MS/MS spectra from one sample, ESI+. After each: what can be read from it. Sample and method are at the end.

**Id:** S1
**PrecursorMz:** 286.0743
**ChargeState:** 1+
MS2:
286.0743   100 C15H13ClN3O+ (precursor)
258.0795   1 C14H13ClN3+ loss of CO
250.0975   18 C15H12N3O+ loss of HCl
222.1027   12 C14H12N3+ loss of CHClO
209.0950   1
195.0916   1 C13H11N2+ loss of C2H2ClNO
194.0840   1
149.0710   1 C8H9N2O+
147.0550   1
146.0714   1
121.0760   9 C7H9N2+
Interpretation: Likely 7-Aminoclonazepam, Nc1ccc2c(c1)C(c1ccccc1Cl)=NCC(=O)N2 (C15H12ClN3O, [M+H]+). Retention time: 2.4 min.
Ranked candidates for C15H12ClN3O [M+H]+: 7-Aminoclonazepam, Nc1ccc2c(c1)C(c1ccccc1Cl)=NCC(=O)N2 (0.73); Cc1cc2c(cn1)C(c1ccccc1Cl)=NCC(=O)N2 (0.03); other (0.24)

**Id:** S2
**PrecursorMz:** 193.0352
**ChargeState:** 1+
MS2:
193.0351   59 C7H13O2S2+ (precursor)
146.9937   3
145.0318   15 C6H9O2S+ loss of CH4S
127.0212   21 C6H7OS+ loss of CH6OS
118.9984   6 C4H7S2+ loss of C3H6O2
113.0597   100 C6H9O2+ loss of CH4S2
111.0439   3
99.0264   14 C5H7S+ loss of C2H6O2S
95.0492   5 C6H7O+ loss of CH6OS2
85.0108   10 C4H5S+
78.9672   3
71.0495   93 C4H7O+
67.0546   7 C5H7+
61.0111   7 C2H5S+
Interpretation: Tentative composition C7H13O2S2+. Retention time: 2.4 min.
Ranked candidates for C7H12O2S2 [M+H]+: 2-[1-[(methyldisulfanyl)methyl]cyclopropyl]acetic acid, CSSCC1(CC(=O)O)CC1 (0.14); other (0.86)

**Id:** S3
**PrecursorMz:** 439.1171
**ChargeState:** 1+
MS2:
349.0855   100 C16H17N2O5S+ loss of C3H6O3
279.0980   10 C13H15N2O5+
255.0435   32
252.0866   14 C12H14NO5+
243.0437   10
217.0617   9 C11H9N2O3+
187.0532   9 C7H11N2O2S+
162.0551   31 C9H8NO2+
160.0428   99 C6H10NO2S+
146.0451   14 C5H8NO4+
134.0601   7 C8H8NO+
133.0285   8 C8H5O2+
114.0374   17 C5H8NS+
107.0492   23 C7H7O+
Interpretation: Tentative composition C19H23N2O8S+. Retention time: 2.5 min.

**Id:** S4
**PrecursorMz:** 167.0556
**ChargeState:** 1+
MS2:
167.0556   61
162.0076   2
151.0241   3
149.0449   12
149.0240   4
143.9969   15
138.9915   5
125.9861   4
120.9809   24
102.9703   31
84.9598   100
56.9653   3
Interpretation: Precursor loses H2O to 149.0449. Fragments with one fitting formula: 149.0449 C5H9O5+. No confident formula. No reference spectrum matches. Retention time: 3.0 min.

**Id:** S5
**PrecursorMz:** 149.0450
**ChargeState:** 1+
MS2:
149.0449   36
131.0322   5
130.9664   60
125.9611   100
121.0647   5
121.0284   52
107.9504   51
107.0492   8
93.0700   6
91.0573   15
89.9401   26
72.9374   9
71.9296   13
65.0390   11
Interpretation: No confident formula. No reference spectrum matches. Retention time: 3.0 min.

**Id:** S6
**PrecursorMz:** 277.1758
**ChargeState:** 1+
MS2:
269.0684   7
251.0596   11
230.9571   5
192.1230   7 C8H18NO4+ loss of C4H7NO
174.1125   40 C8H16NO3+
141.8324   3
131.1066   25 C7H15O2+
113.0961   73 C7H13O+
104.0706   5 C4H10NO2+
95.0856   100 C7H11+
84.9598   5
71.0496   3
69.0703   37 C5H9+
62.0242   6 CH4NO2+
Interpretation: Tentatively CC(O)CC(C)(COC(N)=O)COC(=O)NC(C)C (C12H24N2O5, [M+H]+). Likely class: Carboxylic acids and derivatives. Retention time: 3.1 min.
Ranked candidates for C12H24N2O5 [M+H]+: CC(O)CC(C)(COC(N)=O)COC(=O)NC(C)C (0.53); CCCNC(=O)OCC(C)(COC(N)=O)CC(C)O (in silico) (0.03); other (0.44)

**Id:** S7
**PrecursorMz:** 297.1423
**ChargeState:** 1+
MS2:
297.1422   100 C12H22N2NaO5+ (precursor)
250.9383   2
236.1258   36 C11H19NNaO3+ loss of CH3NO2
232.9277   3
194.0789   11 C8H13NNaO3+
167.0795   1
151.0732   1
150.0892   1
133.0626   1
126.0526   33 C4H9NNaO2+
111.0805   31 C7H11O+
93.0697   1
84.0057   10 CH3NNaO2+
Interpretation: C12H22N2NaO5+; most likely C12H22N2O5 as [M+Na]+. No structure assigned. Retention time: 3.2 min.
Ranked candidates for C12H22N2O5 [M+Na]+: CC(=O)CC(C)(COC(N)=O)COC(=O)NC(C)C (in silico) (0.13); other (0.87)

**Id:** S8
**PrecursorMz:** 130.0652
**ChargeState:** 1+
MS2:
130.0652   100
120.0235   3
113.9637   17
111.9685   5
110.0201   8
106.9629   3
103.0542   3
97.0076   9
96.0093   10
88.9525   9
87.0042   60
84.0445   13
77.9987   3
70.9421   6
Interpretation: Tentative composition C9H8N+. The call may need more than this one scan. Retention time: 3.3 min.

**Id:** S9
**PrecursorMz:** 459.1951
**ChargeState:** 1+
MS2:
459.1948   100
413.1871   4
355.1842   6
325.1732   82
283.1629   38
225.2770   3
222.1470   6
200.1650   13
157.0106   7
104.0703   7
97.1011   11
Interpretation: Precursor loses C6H8O6 to 283.1629. Tentative formulas, best first: C18H32N2NaO10+ (score 0.70, explains 90%). If right, neutral C18H32N2O10, [M+Na]+. Assuming C18H32N2NaO10+: main product ions: 355.1842 C15H28N2NaO6+, 325.1732 C14H26N2NaO5+, 283.1629 C12H24N2NaO4+, 222.1470 C11H21NNaO2+, 200.1650 C11H22NO2+, 157.0106 C4H6NaO5+, 104.0703 C4H10NO2+, 97.1011 C7H13+. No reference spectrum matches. Retention time: 3.8 min.

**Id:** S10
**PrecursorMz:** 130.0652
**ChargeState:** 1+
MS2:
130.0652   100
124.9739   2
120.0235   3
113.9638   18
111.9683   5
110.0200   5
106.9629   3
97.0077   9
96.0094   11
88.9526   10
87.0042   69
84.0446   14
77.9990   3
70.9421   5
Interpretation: Tentative composition C9H8N+. The call may need more than this one scan. Much of the strong signal is not assigned to this ion. Retention time: 3.8 min.

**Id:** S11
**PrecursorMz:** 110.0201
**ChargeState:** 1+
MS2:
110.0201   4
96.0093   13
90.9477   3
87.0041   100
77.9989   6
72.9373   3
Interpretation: Reads as magnesium adduct ion (MgC2H4N3O+). Retention time: 3.8 min.

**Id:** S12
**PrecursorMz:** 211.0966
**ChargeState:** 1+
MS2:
211.0964   5 C11H15O4+ (precursor)
193.0860   74 C11H13O3+ loss of H2O
165.0911   99 C10H13O2+ loss of CH2O2
151.0754   100 C9H11O2+ loss of C2H4O2
150.0674   2
135.0804   3
105.0699   5 C8H9+
Interpretation: [M+H]+ of C11H14O4; a weak lead is 3-(3,5-dimethoxyphenyl)propanoic acid, COc1cc(CCC(=O)O)cc(OC)c1 or something close to it. Likely class: Phenylpropanoic acids. Retention time: 3.9 min.
Ranked candidates for C11H14O4 [M+H]+: 3-(3,5-dimethoxyphenyl)propanoic acid, COc1cc(CCC(=O)O)cc(OC)c1 (0.38); other (0.62)

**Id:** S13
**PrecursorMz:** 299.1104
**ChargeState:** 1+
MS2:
299.1104   100 C12H20NaO7+ (precursor)
281.1542   3
271.0792   3 C10H16NaO7+ loss of C2H4
225.0728   3 C9H14NaO5+ loss of C3H6O2
211.0578   6 C8H12NaO5+ loss of C4H8O2
187.1119   4
173.0960   3
161.0959   1 C11H13O+
147.0805   7 C10H11O+
145.0650   1 C10H9O+
133.0647   16 C9H9O+
121.0655   1 C8H9O+
107.0492   15 C7H7O+
105.0698   1 C8H9+
Interpretation: Tentative composition C12H20NaO7+. The call may need more than this one scan. Retention time: 4.1 min.
Ranked candidates for C12H20O7 [M+Na]+: Triethyl citrate, CCOC(=O)CC(O)(CC(=O)OCC)C(=O)OCC (0.47); other (0.53)

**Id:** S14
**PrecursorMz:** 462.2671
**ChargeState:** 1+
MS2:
462.2676   81 C26H40NO4S+ (precursor)
337.2528   84 C24H33O+
319.2422   49 C24H31+
227.1785   17
227.1433   38 C16H19O+
213.1638   20 C16H21+
209.1325   41 C16H17+
208.0640   27 C7H14NO4S+
199.1482   21 C15H19+
159.1169   19 C12H15+
157.1013   11 C12H13+
145.1012   13 C11H13+
126.0220   100 C2H8NO3S+
107.0856   14 C8H11+
Interpretation: Tentative composition C26H40NO4S+. Retention time: 4.4 min.

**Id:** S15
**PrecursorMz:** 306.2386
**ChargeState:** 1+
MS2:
261.1812   9 C12H25N2O4+ loss of C2H7N
260.2006   7
245.7629   2
200.1645   26 C11H22NO2+
194.2177   2
176.1281   100 C8H18NO3+
158.1177   40 C8H16NO2+
115.1117   18 C7H15O+
104.0708   3
97.1012   59 C7H13+
69.0703   4 C5H9+
62.0241   60 CH4NO2+
55.0547   9 C4H7+
Interpretation: C14H32N3O4+; most likely C14H28N2O4 as [M+NH4]+. No structure assigned. Retention time: 4.4 min.

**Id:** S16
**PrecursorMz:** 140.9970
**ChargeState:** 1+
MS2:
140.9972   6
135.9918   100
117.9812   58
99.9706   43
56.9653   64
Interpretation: Likely metal adduct ion. Retention time: 4.4 min.

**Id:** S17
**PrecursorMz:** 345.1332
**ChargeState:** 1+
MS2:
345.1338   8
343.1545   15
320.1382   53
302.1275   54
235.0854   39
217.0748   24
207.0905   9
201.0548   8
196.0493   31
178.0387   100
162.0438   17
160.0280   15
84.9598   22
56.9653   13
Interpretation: Reads as calcium adduct ion (CaC13H25N2O6+). Retention time: 4.4 min.

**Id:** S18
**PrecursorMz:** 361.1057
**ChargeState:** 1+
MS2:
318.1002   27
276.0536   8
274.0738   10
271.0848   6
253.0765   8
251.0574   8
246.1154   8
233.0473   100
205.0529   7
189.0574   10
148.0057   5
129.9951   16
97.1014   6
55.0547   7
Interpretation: Reads as iron adduct ion (FeC13H25N2O6+). Retention time: 4.4 min.

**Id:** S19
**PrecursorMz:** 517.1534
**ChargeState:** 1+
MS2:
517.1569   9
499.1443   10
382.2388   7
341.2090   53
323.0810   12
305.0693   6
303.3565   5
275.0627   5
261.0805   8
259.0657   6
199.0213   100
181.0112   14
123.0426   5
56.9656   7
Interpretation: Tentative formulas, best first: C24H31ClN2NaO5S+ (score 0.20, explains 77%). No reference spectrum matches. Retention time: 4.9 min.

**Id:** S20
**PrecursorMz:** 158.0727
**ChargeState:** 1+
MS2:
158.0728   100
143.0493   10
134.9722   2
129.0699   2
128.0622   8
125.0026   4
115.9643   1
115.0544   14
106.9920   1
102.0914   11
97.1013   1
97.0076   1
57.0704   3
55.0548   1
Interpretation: Precursor loses CH2O to 128.0622. Fragments with one fitting formula: 129.0699 C10H9+, 115.0544 C9H7+, 97.1013 C7H13+. No confident formula. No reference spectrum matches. Retention time: 4.9 min.

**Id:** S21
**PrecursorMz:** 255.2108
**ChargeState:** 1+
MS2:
255.2109   100 C19H27+ (precursor)
199.1482   11 C15H19+ loss of C4H8
195.1382   42
173.1328   12 C13H17+ loss of C6H10
171.1172   7 C13H15+ loss of C6H12
159.1170   13 C12H15+ loss of C7H12
149.1327   7 C11H17+
147.1169   7 C11H15+
145.1017   13 C11H13+
131.0855   9 C10H11+
123.1166   8 C9H15+
119.0856   8 C9H11+
109.1015   13 C8H13+
95.0856   12 C7H11+
Interpretation: The ion is C19H27+. Retention time: 4.9 min.

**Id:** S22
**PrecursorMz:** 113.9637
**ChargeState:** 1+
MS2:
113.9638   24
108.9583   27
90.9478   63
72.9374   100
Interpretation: Reads as iron adduct ion (FeC2H4NO+). Retention time: 5.0 min.

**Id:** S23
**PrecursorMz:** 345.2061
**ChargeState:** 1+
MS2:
345.2067   65 C21H29O4+ (precursor)
327.1958   100 C21H27O3+ loss of H2O
299.2006   67 C20H27O2+ loss of CH2O2
281.1918   7
229.1228   12 C15H17O2+
215.8603   6
197.0790   6
193.1227   20 C12H17O2+
187.0753   10 C12H11O2+
181.1233   5 C11H17O2+
123.0430   7
119.0855   20 C9H11+
Interpretation: Tentatively 11-Nor-9-carboxy-.DELTA.9-THC, CCCCCc1cc(O)c2c(c1)OC(C)(C)C1CCC(C(=O)O)=CC21 (C21H28O4, [M+H]+). Likely class: Benzopyrans. Retention time: 5.6 min.
Ranked candidates for C21H28O4 [M+H]+: 11-Nor-9-carboxy-.DELTA.9-THC, CCCCCc1cc(O)c2c(c1)OC(C)(C)C1CCC(C(=O)O)=CC21 (0.62); C=C(C)C1CCC(C(=O)O)=CC1c1c(O)cc(CCCCC)cc1O (0.08); other (0.30)

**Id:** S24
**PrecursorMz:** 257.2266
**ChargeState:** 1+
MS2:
257.2265   100 C19H29+ (precursor)
175.1481   18 C13H19+ loss of C6H10
161.1327   22 C12H17+ loss of C7H12
149.1325   15 C11H17+
147.1169   24 C11H15+
140.0682   51
135.1168   19 C10H15+
133.1012   8 C10H13+
121.1013   13 C9H13+
109.1013   10 C8H13+
107.0856   15 C8H11+
95.0855   16 C7H11+
93.0699   15 C7H9+
81.0700   14 C6H9+
Interpretation: The ion is C19H29+. Retention time: 5.9 min.
Ranked candidates: Androstenol, CC12C=CCC1C1CCC3CC(O)CCC3(C)C1CC2 as [M+H-H2O]+ (0.15); Androstane-3,17-diol, CC12CCC3C(CCC4CC(O)CCC43C)C1CCC2O as [M+H-2H2O]+ (0.09); CC12CCCCC1=CCC1C2CCC2(C)C(O)CCC12 as [M+H-H2O]+ (0.04); CC12CCCC1C1=CC=C3CCCCC3(C)C1CC2 as [M+H]+ (0.04); other (0.68)

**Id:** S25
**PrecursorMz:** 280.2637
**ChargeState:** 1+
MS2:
280.2637   100 C18H34NO+ (precursor)
263.2368   90 C18H31O+ loss of NH3
245.2268   90 C18H29+ loss of H2O + NH3
147.1169   26 C11H15+
123.1167   26 C9H15+
121.1013   28 C9H13+
109.1013   55 C8H13+
97.1013   44 C7H13+
95.0856   81 C7H11+
83.0857   43 C6H11+
81.0701   91 C6H9+
69.0703   49 C5H9+
67.0546   37 C5H7+
57.0704   28 C4H9+
Interpretation: The ion is C18H34NO+. Retention time: 5.9 min.

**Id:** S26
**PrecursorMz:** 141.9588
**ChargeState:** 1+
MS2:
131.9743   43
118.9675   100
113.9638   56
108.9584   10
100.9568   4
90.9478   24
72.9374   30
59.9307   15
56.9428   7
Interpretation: Likely inorganic or metal-containing ion. Retention time: 6.0 min.

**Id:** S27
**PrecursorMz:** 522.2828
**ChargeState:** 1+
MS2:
350.2683   12 C21H36NO3+
337.2738   100 C21H37O3+
263.2374   22 C18H31O+
245.2261   9 C18H29+
155.0105   30 C3H8O5P+
109.1013   10 C8H13+
106.0500   53 C3H8NO3+
98.9843   15 H4O4P+
95.0856   19 C7H11+
88.0394   88 C3H6NO2+
81.0702   25 C6H9+
69.0703   12 C5H9+
67.0547   11 C5H7+
60.0449   13 C2H6NO+
Interpretation: A weak lead: LPS 18:2, C24H44NO9P, [M+H]+. Retention time: 6.1 min.

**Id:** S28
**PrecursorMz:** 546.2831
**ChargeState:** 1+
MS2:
361.2737   37 C23H37O3+
287.2368   17 C20H31O+
184.0734   100 C5H15NO4P+
133.1010   16 C10H13+
119.0854   19 C9H11+
106.0499   62 C3H8NO3+
104.1070   86 C5H14NO+
98.9842   23 H4O4P+
93.0699   15 C7H9+
91.0543   16 C7H7+
88.0394   84 C3H6NO2+
86.0965   17 C5H12N+
67.0546   16 C5H7+
60.0449   17 C2H6NO+
Interpretation: A weak lead: LPS 20:4, C26H44NO9P, [M+H]+. Retention time: 6.2 min.

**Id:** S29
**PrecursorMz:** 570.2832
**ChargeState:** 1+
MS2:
385.2737   32 C25H37O3+
173.0213   14 C3H10O6P+
131.0857   17 C10H11+
119.0857   17 C9H11+
106.0500   62 C3H8NO3+
105.0700   17 C8H9+
98.9843   38 H4O4P+
93.0700   25 C7H9+
91.0543   21 C7H7+
88.0394   100 C3H6NO2+
81.0700   18 C6H9+
79.0545   18 C6H7+
67.0546   18 C5H7+
60.0449   21 C2H6NO+
Interpretation: A weak lead: LPS 22:6, C28H44NO9P, [M+H]+. Retention time: 6.2 min.

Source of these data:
Species: Homo sapiens
Instrument: Q Exactive
Study design: Plasma and cerebrospinal fluid from people with HIV-associated neurocognitive disorder were analysed on a Q Exactive with three different LC columns (C8, C18, polar C18). The design is a column comparison test rather than a biological comparison.
Preparation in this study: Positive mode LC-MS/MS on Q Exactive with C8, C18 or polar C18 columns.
Method: positive mode, polar C18 column, Q Exactive
Project: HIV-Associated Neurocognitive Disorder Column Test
Keywords: HIV, plasma, CSF, C18, C18 polar
Repository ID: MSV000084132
